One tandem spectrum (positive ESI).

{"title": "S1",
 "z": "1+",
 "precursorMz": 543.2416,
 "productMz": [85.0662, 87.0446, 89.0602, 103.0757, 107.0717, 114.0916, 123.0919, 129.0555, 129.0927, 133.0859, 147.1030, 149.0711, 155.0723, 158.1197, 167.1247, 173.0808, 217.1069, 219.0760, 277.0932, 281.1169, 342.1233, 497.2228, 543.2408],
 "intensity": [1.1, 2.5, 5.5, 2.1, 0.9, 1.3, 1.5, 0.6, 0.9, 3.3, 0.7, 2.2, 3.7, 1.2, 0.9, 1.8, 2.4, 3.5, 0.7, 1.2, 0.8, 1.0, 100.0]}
Ion C24H40NaO12+, likely [M+Na]+ of C24H40O12; structure open. Another ion of the same compound would help confirm this. Estimated probability 0.84. RT = 4.3 min.
Peaks:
  543.2408: precursor
  277.0932: C11H17O8+
  173.0808: C8H13O4+
  147.1030: C7H15O3+
  133.0859: C6H13O3+
  129.0927: C7H13O2+
  129.0555: C6H9O3+
  107.0717: C4H11O3+
  103.0757: C5H11O2+
  89.0602: C4H9O2+
  87.0446: C4H7O2+
  85.0662: C5H9O+

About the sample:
Sample origin: Homo sapiens
Mass spectrometer: Q Exactive
Study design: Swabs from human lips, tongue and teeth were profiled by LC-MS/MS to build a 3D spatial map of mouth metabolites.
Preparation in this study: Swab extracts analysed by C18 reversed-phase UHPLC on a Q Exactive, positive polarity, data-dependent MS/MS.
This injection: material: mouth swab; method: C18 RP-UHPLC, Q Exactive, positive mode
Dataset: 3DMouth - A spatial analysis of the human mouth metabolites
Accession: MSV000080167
